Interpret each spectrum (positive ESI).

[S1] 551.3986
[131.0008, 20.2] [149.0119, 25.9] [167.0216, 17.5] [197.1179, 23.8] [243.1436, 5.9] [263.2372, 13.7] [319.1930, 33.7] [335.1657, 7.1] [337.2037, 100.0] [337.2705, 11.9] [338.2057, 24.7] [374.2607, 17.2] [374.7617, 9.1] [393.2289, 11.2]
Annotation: Formula: undetermined. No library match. Elutes at 9.7 min.

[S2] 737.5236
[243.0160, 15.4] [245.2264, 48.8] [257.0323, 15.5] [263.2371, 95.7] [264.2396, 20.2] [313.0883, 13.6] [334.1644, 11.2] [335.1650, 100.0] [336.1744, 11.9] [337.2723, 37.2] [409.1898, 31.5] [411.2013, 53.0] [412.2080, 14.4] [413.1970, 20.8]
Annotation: Formula: undetermined. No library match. Elutes at 9.7 min.

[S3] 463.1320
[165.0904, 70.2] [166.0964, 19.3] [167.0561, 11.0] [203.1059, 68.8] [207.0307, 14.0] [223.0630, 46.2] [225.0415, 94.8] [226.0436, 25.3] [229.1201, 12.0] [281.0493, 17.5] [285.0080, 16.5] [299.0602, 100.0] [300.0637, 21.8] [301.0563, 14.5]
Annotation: Formula: undetermined. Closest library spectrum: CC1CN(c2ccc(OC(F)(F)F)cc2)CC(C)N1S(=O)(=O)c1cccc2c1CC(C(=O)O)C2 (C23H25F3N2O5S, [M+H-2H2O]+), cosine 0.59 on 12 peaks; too weak to name it. Elutes at 10.0 min.

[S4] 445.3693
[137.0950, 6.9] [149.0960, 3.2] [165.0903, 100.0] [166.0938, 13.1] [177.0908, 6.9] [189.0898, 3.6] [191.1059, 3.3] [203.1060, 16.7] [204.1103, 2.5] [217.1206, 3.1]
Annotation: Ion C29H49O3+, likely [M+H]+ of C29H48O3; structure open. Elutes at 10.0 min.
Ranked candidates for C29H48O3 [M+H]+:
  0.09 Cc1c(C)c2c(c(C)c1O)CCC(C)(CCCC(C)CCCC(C)CCCC(C)C=O)O2 (in silico)
  0.04 Cc1c(C)c2c(c(C)c1O)CCC(C)(CCCC(C)CCCC(C)CCCC1(C)CO1)O2 (in silico)
  0.03 Cc1c(C)c2c(c(C)c1O)CC(=O)C(C)(CCCC(C)CCCC(C)CCCC(C)C)O2
  0.84 not listed
Peak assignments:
  m/z 137.0950 C9H13O+
  m/z 165.0903 C10H13O2+
  m/z 177.0908 C11H13O2+
  m/z 203.1060 C13H15O2+

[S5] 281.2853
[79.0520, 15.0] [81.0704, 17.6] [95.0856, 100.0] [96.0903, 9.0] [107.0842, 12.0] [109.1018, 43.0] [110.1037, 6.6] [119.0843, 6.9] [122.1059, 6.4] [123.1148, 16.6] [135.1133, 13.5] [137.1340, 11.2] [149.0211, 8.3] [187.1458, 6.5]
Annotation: Ion C19H37O+, likely [M+H]+ of C19H36O; structure open. Elutes at 9.8 min.
Peak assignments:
  m/z 81.0704 C6H9+
  m/z 95.0856 C7H11+
  m/z 107.0842 C8H11+
  m/z 109.1018 C8H13+

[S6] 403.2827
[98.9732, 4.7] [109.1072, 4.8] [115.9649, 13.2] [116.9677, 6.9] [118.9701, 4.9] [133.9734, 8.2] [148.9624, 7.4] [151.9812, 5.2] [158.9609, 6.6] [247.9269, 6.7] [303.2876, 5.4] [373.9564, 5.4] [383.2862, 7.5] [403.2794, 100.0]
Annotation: Formula: undetermined. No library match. Elutes at 10.0 min.

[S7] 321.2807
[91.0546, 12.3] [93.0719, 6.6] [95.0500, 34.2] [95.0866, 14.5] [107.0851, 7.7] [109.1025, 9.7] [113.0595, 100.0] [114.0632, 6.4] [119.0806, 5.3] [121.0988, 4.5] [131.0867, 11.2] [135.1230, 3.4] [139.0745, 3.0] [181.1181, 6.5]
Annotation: Ion C21H37O2+, likely [M+H]+ of C21H36O2; structure open. This scan alone may not settle the call. Elutes at 10.0 min.
Peak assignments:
  m/z 91.0546 C7H7+
  m/z 95.0500 C6H7O+
  m/z 95.0866 C7H11+
  m/z 107.0851 C8H11+
  m/z 113.0595 C6H9O2+
  m/z 131.0867 C10H11+

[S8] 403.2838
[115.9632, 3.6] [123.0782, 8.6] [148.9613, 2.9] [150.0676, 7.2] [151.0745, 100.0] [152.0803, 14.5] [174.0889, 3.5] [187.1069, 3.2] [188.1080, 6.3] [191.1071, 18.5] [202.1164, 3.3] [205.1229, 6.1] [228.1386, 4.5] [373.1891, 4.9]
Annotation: Tentative composition C25H39O4+. This scan alone may not settle the call. Elutes at 9.6 min.
Peak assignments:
  m/z 151.0745 C9H11O2+
  m/z 191.1071 C12H15O2+
  m/z 205.1229 C13H17O2+

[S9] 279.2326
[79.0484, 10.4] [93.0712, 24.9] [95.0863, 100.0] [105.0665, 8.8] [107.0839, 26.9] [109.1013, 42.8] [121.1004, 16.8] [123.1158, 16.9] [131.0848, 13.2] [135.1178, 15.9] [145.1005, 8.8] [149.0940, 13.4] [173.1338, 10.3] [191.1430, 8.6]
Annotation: A weak lead: FA 18:3, C18H30O2, [M+H]+. Elutes at 9.8 min.
Peak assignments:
  m/z 95.0863 C7H11+
  m/z 109.1013 C8H13+
  m/z 121.1004 C9H13+
  m/z 123.1158 C9H15+
  m/z 131.0848 C10H11+
  m/z 135.1178 C10H15+
  m/z 145.1005 C11H13+
  m/z 191.1430 C13H19O+

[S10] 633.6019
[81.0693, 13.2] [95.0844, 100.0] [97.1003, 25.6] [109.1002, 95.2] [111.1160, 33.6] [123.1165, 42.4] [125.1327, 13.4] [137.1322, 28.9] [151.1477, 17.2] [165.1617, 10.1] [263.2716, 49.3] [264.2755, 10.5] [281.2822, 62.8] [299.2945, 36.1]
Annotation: Low-mass fragments fit 151.1477 C11H19+, 137.1322 C10H17+, 125.1327 C9H17+, 123.1165 C9H15+, 111.1160 C8H15+, 97.1003 C7H13+. Tentative formulas, best first: C45H77O+ (76% of fragment height). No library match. Elutes at 9.9 min.

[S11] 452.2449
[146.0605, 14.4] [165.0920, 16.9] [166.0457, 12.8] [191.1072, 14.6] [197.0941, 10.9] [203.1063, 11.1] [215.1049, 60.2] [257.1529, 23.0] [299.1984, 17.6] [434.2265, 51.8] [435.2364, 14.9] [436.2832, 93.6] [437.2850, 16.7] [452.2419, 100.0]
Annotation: Formula: undetermined. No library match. Elutes at 9.9 min.

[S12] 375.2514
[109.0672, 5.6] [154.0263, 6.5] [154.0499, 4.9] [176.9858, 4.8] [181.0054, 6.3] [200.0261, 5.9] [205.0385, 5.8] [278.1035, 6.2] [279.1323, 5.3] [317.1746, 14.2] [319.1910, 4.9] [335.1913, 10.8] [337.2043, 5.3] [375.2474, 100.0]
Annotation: Tentative composition C21H36NaO4+. Elutes at 9.8 min.

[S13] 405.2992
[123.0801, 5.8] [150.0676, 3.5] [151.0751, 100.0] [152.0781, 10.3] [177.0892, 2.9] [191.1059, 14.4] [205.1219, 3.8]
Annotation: Tentative composition C25H41O4+. Another ion of the same compound would help confirm this. Elutes at 9.6 min.
Peak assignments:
  m/z 123.0801 C8H11O+
  m/z 151.0751 C9H11O2+
  m/z 191.1059 C12H15O2+

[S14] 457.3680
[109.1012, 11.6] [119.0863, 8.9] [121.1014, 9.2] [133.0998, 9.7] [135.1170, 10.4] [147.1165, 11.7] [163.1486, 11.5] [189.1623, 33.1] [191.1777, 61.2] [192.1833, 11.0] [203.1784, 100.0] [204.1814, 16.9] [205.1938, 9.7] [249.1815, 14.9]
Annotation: [M+H]+ of C30H48O3; a weak lead is Oleanolic acid, CC1(C)CCC2(C(=O)O)CCC3(C)C(=CCC4C5(C)CCC(O)C(C)(C)C5CCC43C)C2C1 or something close to it. Elutes at 9.9 min.
Ranked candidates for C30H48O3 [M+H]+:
  0.11 Oleanolic acid, CC1(C)CCC2(C(=O)O)CCC3(C)C(=CCC4C5(C)CCC(O)C(C)(C)C5CCC43C)C2C1
  0.11 Ursolic acid, CC1CCC2(C(=O)O)CCC3(C)C(=CCC4C5(C)CCC(O)C(C)(C)C5CCC43C)C2C1C
  0.07 Katonic acid, CC1(C(=O)O)CCC2(C)CCC3(C)C(=CCC4C5(C)CCC(O)C(C)(C)C5CCC43C)C2C1
  0.05 Ursolic acid (Malol), CC1CC(C(=O)O)C2CCC3(C)C(=CCC4C5(C)CCC(O)C(C)(C)C5CCC43C)C2C1C
  0.05 Oleanolic Acid (Caryophyllin), CC1(C)CC(C(=O)O)C2CCC3(C)C(=CCC4C5(C)CCC(O)C(C)(C)C5CCC43C)C2C1
  0.61 not listed
Peak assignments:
  m/z 109.1012 C8H13+
  m/z 119.0863 C9H11+
  m/z 121.1014 C9H13+
  m/z 135.1170 C10H15+
  m/z 147.1165 C11H15+
  m/z 163.1486 C12H19+
  m/z 189.1623 C14H21+
  m/z 203.1784 C15H23+
  m/z 205.1938 C15H25+

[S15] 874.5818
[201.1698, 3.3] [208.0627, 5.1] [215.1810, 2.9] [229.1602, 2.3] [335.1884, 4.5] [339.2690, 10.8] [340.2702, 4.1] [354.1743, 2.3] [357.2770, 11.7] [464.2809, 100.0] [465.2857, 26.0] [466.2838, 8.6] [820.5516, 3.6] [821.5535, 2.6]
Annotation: [M+H]+ of C50H83NO9S; a weak lead is CC(CCC(=O)OC1CCC2(C)C(C1)CC(O)C1C2CCC2(C)C(C(C)CCC(=O)NCCS(=O)(=O)O)CCC12)C1CCC2C3C(O)CC4CC(O)CCC4(C)C3CCC12C or something close to it. Elutes at 9.9 min.
Ranked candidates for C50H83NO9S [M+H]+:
  0.21 CC(CCC(=O)OC1CCC2(C)C(CCC3C2CC(O)C2(C)C(C(C)CCC(=O)NCCS(=O)(=O)O)CCC32)C1)C1CCC2C3C(O)CC4CC(O)CCC4(C)C3CCC12C
  0.15 CC(CCC(=O)OC1CCC2(C)C(C1)CC(O)C1C2CCC2(C)C(C(C)CCC(=O)NCCS(=O)(=O)O)CCC12)C1CCC2C3C(O)CC4CC(O)CCC4(C)C3CCC12C
  0.04 CC(CCC(=O)OC1CCC2(C)C(CCC3C2CC(O)C2(C)C(C(C)CCC(=O)NCCS(=O)(=O)O)CCC32)C1)C1CCC2C3CCC4CC(O)CCC4(C)C3CC(O)C12C (in silico)
  0.03 CC(CCC(=O)OC1CC2CC(O)CCC2(C)C2CCC3(C)C(C(C)CCC(=O)NCCS(=O)(=O)O)CCC3C12)C1CCC2C3C(O)CC4CC(O)CCC4(C)C3CCC12C
  0.57 not listed
Peak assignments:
  m/z 208.0627 C7H14NO4S+
  m/z 335.1884 C16H31O5S+
  m/z 357.2770 C24H37O2+

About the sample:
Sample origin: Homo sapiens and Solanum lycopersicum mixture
Mass spectrometer: maXis
Study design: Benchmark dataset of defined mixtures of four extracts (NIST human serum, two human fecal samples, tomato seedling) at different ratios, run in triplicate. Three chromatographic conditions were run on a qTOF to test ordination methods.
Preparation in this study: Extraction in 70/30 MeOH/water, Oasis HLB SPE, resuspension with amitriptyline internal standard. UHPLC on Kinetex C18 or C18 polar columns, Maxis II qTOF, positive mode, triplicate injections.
Extract: 70/30 methanol/water, SPE Oasis HLB
Material: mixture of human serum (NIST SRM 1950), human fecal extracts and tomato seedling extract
Serum percent: 25
Data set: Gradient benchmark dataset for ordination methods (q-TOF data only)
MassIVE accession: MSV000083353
